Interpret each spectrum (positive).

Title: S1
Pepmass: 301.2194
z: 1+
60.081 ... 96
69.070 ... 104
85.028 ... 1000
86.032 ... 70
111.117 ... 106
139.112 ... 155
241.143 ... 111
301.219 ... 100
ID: Best ion formula, uncertain: C16H30NO4+. What was isolated is the M+1 isotope of that ion. Estimated probability 0.75. Retention time: 3.7 min.

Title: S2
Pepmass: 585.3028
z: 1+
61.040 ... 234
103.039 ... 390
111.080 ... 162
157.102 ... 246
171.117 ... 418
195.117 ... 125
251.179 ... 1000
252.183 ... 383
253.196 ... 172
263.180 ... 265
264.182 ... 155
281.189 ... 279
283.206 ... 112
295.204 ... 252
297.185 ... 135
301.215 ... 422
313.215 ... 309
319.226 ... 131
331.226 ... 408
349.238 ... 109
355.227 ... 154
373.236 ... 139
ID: Low-mass fragments fit 171.117 C13H15+, 157.102 C12H13+, 111.080 C7H11O+, 103.039 C4H7O3+. Retention time: 3.8 min.

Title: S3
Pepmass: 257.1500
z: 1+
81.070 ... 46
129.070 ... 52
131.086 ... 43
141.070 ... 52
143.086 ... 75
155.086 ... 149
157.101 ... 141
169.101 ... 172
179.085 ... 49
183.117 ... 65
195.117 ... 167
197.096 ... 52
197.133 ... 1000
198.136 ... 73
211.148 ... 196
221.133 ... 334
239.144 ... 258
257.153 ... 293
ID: Unassigned. Retention time: 3.8 min.

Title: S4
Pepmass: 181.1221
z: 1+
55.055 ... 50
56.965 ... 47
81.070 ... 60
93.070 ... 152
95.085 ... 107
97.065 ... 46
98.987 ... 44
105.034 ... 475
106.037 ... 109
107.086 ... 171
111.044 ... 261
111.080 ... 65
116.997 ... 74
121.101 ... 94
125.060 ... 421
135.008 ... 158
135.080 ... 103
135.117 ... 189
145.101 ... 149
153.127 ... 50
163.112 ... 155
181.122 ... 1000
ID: C11H17O2+; most likely C11H16O2 as [M+H]+. No structure assigned. Estimated probability 0.80. Retention time: 3.8 min.
Peaks:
  55.055: C4H7+
  81.070: C6H9+
  93.070: C7H9+ loss of C4H8O2
  95.085: C7H11+ loss of C4H6O2
  97.065: C6H9O+ loss of C5H8O
  107.086: C8H11+ loss of C3H6O2
  111.044: C6H7O2+ loss of C5H10
  111.080: C7H11O+ loss of C4H6O
  121.101: C9H13+ loss of C2H4O2
  125.060: C7H9O2+ loss of C4H8
  135.080: C9H11O+ loss of C2H6O
  135.117: C10H15+ loss of CH2O2
  145.101: C11H13+ loss of 2 H2O
  153.127: C10H17O+ loss of CO
  163.112: C11H15O+ loss of H2O
  181.122: C11H17O2+ (precursor)

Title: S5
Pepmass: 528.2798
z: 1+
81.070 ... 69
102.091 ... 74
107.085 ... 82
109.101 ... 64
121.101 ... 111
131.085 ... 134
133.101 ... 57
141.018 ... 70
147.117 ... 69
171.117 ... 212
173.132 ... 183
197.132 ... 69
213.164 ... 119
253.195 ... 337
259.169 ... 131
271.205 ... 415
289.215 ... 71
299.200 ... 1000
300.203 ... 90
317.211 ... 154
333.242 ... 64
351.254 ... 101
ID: C26H42NO10+; most likely C26H38O10 as [M+NH4]+. No structure assigned. Estimated probability 0.72. Retention time: 4.0 min.
Peaks:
  81.070: C6H9+
  107.085: C8H11+
  109.101: C8H13+
  121.101: C9H13+
  131.085: C10H11+
  133.101: C10H13+
  141.018: C6H5O4+
  147.117: C11H15+
  171.117: C13H15+
  173.132: C13H17+
  197.132: C15H17+
  213.164: C16H21+
  253.195: C19H25+
  259.169: C17H23O2+
  271.205: C19H27O+
  289.215: C19H29O2+
  299.200: C20H27O2+
  317.211: C20H29O3+
  333.242: C21H33O3+
  351.254: C21H35O4+

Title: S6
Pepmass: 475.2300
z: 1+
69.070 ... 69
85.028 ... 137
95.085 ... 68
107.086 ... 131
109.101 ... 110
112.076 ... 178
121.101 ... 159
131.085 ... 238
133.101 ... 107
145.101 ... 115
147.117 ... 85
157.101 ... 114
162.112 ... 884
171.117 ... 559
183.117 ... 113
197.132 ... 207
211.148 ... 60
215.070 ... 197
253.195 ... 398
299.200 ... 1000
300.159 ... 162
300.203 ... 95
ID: Losses from the precursor: C6H8O6 to 299.200. Low-mass fragments fit 171.117 C13H15+, 162.112 C7H16NO3+, 157.101 C12H13+, 147.117 C11H15+, 145.101 C11H13+, 133.101 C10H13+, 131.085 C10H11+, 121.101 C9H13+, 112.076 C6H10NO+, 109.101 C8H13+, 107.086 C8H11+, 95.085 C7H11+, 85.028 C4H5O2+, 69.070 C5H9+. Retention time: 4.0 min.

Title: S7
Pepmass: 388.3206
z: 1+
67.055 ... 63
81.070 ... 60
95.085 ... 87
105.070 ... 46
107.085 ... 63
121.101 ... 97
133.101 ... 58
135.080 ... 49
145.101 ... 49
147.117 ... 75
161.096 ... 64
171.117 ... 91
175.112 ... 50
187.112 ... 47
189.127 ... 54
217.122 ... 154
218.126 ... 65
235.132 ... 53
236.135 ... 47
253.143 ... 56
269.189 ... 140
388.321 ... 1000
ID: Low-mass fragments fit 171.117 C13H15+, 147.117 C11H15+, 145.101 C11H13+, 135.080 C9H11O+, 133.101 C10H13+, 121.101 C9H13+, 107.085 C8H11+, 105.070 C8H9+, 95.085 C7H11+, 81.070 C6H9+, 67.055 C5H7+. Tentative formulas, best first: C25H42NO2+ (75% of fragment height). Retention time: 4.0 min.

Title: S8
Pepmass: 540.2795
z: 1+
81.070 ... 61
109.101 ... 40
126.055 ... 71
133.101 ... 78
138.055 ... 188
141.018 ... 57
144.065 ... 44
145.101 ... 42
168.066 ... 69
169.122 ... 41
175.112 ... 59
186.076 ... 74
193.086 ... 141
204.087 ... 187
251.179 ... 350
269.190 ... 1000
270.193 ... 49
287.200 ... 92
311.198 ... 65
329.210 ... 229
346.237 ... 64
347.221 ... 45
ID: C27H42NO10+; most likely C27H38O10 as [M+NH4]+. No structure assigned. Estimated probability 0.81. Retention time: 4.0 min.
Peaks:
  81.070: C6H9+
  109.101: C8H13+
  133.101: C10H13+
  141.018: C6H5O4+
  145.101: C11H13+
  168.066: C8H10NO3+
  169.122: C10H17O2+
  175.112: C12H15O+
  186.076: C8H12NO4+
  193.086: C11H13O3+
  204.087: C8H14NO5+
  251.179: C19H23+
  269.190: C19H25O+
  287.200: C19H27O2+
  329.210: C21H29O3+
  346.237: C21H32NO3+
  347.221: C21H31O4+

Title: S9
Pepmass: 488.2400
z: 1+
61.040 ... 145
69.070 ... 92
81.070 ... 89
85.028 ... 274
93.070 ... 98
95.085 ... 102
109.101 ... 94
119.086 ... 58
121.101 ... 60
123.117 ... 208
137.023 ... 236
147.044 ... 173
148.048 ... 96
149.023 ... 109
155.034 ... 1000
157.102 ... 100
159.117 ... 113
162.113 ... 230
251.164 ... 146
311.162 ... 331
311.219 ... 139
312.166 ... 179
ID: Best ion formula, uncertain: C23H36NO10+. What was isolated is the M+2 isotope of that ion. Estimated probability 0.78. Retention time: 4.0 min.

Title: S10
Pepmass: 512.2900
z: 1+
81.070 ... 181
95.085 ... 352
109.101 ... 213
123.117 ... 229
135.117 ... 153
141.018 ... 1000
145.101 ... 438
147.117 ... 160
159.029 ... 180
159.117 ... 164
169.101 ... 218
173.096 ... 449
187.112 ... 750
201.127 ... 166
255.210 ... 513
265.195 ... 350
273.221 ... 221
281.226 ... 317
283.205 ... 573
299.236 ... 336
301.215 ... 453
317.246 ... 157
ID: Low-mass fragments fit 169.101 C13H13+, 159.117 C12H15+, 147.117 C11H15+, 145.101 C11H13+, 135.117 C10H15+, 123.117 C9H15+, 109.101 C8H13+, 95.085 C7H11+, 81.070 C6H9+. Tentative formulas, best first: C23H48NO7P2+ (100% of fragment height). Retention time: 4.0 min.

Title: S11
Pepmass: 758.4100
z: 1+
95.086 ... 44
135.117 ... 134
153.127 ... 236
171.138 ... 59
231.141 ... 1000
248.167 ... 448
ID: Low-mass fragments fit 153.127 C10H17O+, 135.117 C10H15+. Retention time: 4.1 min.

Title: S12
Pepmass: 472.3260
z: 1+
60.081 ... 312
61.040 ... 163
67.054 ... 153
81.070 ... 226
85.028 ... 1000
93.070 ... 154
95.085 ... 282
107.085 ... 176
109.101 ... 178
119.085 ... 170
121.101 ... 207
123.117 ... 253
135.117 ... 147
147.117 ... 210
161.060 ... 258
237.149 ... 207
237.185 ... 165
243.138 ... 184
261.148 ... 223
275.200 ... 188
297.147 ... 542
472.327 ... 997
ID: Best ion formula, uncertain: C25H46NO7+. Estimated probability 0.57. Retention time: 4.1 min.
Peaks:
  60.081: C3H10N+
  67.054: C5H7+
  81.070: C6H9+
  85.028: C4H5O2+
  93.070: C7H9+
  95.085: C7H11+
  107.085: C8H11+
  109.101: C8H13+
  119.085: C9H11+
  121.101: C9H13+
  123.117: C9H15+
  135.117: C10H15+
  147.117: C11H15+
  161.060: C10H9O2+
  237.149: C14H21O3+
  237.185: C15H25O2+
  243.138: C16H19O2+
  472.327: C25H46NO7+ (precursor)

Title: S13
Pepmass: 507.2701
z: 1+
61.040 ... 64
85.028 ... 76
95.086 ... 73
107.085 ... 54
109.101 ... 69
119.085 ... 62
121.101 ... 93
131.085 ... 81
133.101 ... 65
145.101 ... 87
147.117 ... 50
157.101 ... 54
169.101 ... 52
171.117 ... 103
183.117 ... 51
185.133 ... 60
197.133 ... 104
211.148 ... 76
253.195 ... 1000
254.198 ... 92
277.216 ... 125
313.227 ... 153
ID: Low-mass fragments fit 171.117 C13H15+, 169.101 C13H13+, 157.101 C12H13+, 147.117 C11H15+, 145.101 C11H13+, 133.101 C10H13+, 131.085 C10H11+, 121.101 C9H13+, 119.085 C9H11+, 109.101 C8H13+, 107.085 C8H11+, 95.086 C7H11+, 85.028 C4H5O2+. Tentative formulas, best first: C26H39N2O8+ (100% of fragment height). Retention time: 4.1 min.

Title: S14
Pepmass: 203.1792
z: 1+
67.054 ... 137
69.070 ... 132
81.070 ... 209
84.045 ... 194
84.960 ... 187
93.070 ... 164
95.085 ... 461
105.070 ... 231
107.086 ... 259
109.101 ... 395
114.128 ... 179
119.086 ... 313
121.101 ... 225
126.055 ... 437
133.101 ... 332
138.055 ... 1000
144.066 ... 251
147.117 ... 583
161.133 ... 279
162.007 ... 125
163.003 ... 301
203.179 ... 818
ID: The ion is C15H23+. Estimated probability 1.00. Retention time: 4.2 min.
Peaks:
  67.054: C5H7+
  69.070: C5H9+
  81.070: C6H9+
  93.070: C7H9+
  95.085: C7H11+
  105.070: C8H9+ loss of C7H14
  107.086: C8H11+ loss of C7H12
  109.101: C8H13+ loss of C7H10
  119.086: C9H11+ loss of C6H12
  121.101: C9H13+ loss of C6H10
  133.101: C10H13+ loss of C5H10
  147.117: C11H15+ loss of C4H8
  161.133: C12H17+ loss of C3H6
  203.179: C15H23+ (precursor)

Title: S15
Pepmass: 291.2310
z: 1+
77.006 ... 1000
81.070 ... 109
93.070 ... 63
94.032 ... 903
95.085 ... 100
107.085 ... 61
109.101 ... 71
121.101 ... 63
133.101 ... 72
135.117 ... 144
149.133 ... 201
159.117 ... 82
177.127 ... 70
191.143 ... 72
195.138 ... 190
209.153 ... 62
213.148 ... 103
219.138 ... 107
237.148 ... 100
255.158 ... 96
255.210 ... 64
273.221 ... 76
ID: Best ion formula, uncertain: C19H31O2+. May be an in-source fragment. Much of the strong signal is not assigned to this ion. Retention time: 4.2 min.

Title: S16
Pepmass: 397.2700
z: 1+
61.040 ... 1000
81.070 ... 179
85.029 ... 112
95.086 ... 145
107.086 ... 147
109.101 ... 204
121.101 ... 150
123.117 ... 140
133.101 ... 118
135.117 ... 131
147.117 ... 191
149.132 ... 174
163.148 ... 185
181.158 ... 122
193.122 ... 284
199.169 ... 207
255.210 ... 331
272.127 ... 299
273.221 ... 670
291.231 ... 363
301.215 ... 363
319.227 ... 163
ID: Best ion formula, uncertain: C21H37N2O5+. This ion alone may not settle the call. Estimated probability 0.56. Retention time: 4.2 min.
Peaks:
  81.070: C6H9+
  85.029: C4H5O2+
  95.086: C7H11+
  107.086: C8H11+
  109.101: C8H13+
  121.101: C9H13+
  123.117: C9H15+
  133.101: C10H13+
  135.117: C10H15+
  147.117: C11H15+
  149.132: C11H17+
  163.148: C12H19+
  181.158: C12H21O+
  193.122: C12H17O2+
  199.169: C12H23O2+
  255.210: C19H27+
  273.221: C19H29O+
  291.231: C19H31O2+
  301.215: C20H29O2+ loss of CH8N2O3
  319.227: C20H31O3+ loss of CH6N2O2

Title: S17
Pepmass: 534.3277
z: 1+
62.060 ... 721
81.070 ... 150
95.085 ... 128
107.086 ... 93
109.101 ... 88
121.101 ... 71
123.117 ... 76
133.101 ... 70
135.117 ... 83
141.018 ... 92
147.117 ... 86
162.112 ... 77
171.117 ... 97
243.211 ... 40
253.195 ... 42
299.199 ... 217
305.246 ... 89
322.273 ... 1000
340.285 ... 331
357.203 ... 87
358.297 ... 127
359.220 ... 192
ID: C26H48NO10+; most likely C26H47NO10 as [M+H]+. No structure assigned. Estimated probability 0.77. Retention time: 4.3 min.
Peaks:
  62.060: C2H8NO+
  81.070: C6H9+
  95.085: C7H11+
  107.086: C8H11+
  109.101: C8H13+
  121.101: C9H13+
  123.117: C9H15+
  133.101: C10H13+
  135.117: C10H15+
  141.018: C6H5O4+
  147.117: C11H15+
  162.112: C7H16NO3+
  171.117: C13H15+
  243.211: C18H27+
  253.195: C19H25+
  305.246: C20H33O2+
  322.273: C20H36NO2+
  340.285: C20H38NO3+
  358.297: C20H40NO4+

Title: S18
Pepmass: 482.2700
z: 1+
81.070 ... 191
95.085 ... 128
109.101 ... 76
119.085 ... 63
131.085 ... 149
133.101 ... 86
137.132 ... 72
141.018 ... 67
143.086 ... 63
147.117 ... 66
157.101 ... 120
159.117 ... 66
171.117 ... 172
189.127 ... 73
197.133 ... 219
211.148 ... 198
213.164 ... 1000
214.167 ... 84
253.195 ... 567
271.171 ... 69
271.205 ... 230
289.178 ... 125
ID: Tentative formulas, best first: C20H40N3O10+ (97% of fragment height). If C20H40N3O10+: fragment formulas: 289.178 C18H25O3+, 271.205 C19H27O+, 253.195 C19H25+, 213.164 C16H21+, 211.148 C16H19+, 197.133 C15H17+, 189.127 C13H17O+, 171.117 C13H15+, 159.117 C12H15+, 157.101 C12H13+, 147.117 C11H15+, 143.086 C11H11+, 141.018 C6H5O4+, 137.132 C10H17+, 133.101 C10H13+, 131.085 C10H11+, 119.085 C9H11+, 109.101 C8H13+, 95.085 C7H11+, 81.070 C6H9+. Retention time: 4.3 min.

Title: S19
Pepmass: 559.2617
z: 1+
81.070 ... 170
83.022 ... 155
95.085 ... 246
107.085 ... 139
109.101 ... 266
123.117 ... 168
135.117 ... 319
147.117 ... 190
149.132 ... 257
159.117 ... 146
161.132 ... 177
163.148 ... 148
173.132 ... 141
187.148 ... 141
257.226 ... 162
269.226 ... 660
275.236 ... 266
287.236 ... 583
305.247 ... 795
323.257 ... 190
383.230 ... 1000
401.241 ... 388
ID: Losses from the precursor: C6H8O6 to 383.230. Low-mass fragments fit 173.132 C13H17+, 163.148 C12H19+, 161.132 C12H17+, 159.117 C12H15+, 149.132 C11H17+, 147.117 C11H15+, 135.117 C10H15+, 123.117 C9H15+, 109.101 C8H13+, 107.085 C8H11+, 95.085 C7H11+, 81.070 C6H9+. Retention time: 4.4 min.

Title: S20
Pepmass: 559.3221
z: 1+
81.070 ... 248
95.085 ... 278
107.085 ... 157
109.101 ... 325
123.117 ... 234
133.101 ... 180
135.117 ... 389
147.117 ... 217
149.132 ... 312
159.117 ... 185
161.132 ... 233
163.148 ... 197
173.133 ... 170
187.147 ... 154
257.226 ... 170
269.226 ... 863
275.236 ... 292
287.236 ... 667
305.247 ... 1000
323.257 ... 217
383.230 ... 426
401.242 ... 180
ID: Low-mass fragments fit 173.133 C13H17+, 163.148 C12H19+, 161.132 C12H17+, 159.117 C12H15+, 149.132 C11H17+, 147.117 C11H15+, 135.117 C10H15+, 133.101 C10H13+, 123.117 C9H15+, 109.101 C8H13+, 107.085 C8H11+, 95.085 C7H11+, 81.070 C6H9+. Tentative formulas, best first: C27H47N2O10+ (100% of fragment height). Retention time: 4.4 min.

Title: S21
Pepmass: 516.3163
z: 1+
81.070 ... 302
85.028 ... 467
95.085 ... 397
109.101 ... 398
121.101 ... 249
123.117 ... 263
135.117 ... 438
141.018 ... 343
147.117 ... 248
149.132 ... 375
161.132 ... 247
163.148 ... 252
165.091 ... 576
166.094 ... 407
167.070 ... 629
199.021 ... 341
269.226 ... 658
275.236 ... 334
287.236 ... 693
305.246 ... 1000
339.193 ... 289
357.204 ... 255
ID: Best ion formula, uncertain: C26H46NO9+. Estimated probability 0.74. Retention time: 4.4 min.
Peaks:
  81.070: C6H9+
  85.028: C4H5O2+
  95.085: C7H11+
  109.101: C8H13+
  121.101: C9H13+
  123.117: C9H15+
  135.117: C10H15+
  141.018: C6H5O4+
  147.117: C11H15+
  149.132: C11H17+
  161.132: C12H17+
  163.148: C12H19+
  165.091: C10H13O2+
  167.070: C9H11O3+
  269.226: C20H29+
  275.236: C19H31O+
  287.236: C20H31O+
  305.246: C20H33O2+

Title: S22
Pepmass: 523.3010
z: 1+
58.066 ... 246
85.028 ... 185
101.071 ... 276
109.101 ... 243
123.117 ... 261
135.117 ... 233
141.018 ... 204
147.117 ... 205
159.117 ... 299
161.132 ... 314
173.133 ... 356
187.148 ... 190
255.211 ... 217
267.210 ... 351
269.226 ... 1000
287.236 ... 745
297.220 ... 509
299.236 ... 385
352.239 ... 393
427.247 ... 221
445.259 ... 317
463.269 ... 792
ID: Tentative formulas, best first: C27H43N2O8+ (100% of fragment height). If C27H43N2O8+: peaks explained: 463.269 C26H39O7+, 445.259 C26H37O6+, 427.247 C26H35O5+, 299.236 C21H31O+, 297.220 C21H29O+, 287.236 C20H31O+, 269.226 C20H29+, 267.210 C20H27+, 255.211 C19H27+, 187.148 C14H19+, 173.133 C13H17+, 161.132 C12H17+, 159.117 C12H15+, 147.117 C11H15+, 141.018 C6H5O4+, 135.117 C10H15+, 123.117 C9H15+, 109.101 C8H13+, 101.071 C4H9N2O+, 85.028 C4H5O2+, 58.066 C3H8N+. Retention time: 4.6 min.

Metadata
Source: Homo sapiens
Instrument: Q Exactive
Preparation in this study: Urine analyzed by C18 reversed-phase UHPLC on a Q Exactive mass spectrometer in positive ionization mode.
Clinical group: healthy
Material: urine
Method: C18 RP-UHPLC positive mode, Q Exactive
Dataset: SEED Grants - - Urine
Tags: GNPS, Urine, SEED Grants, Metabolomics
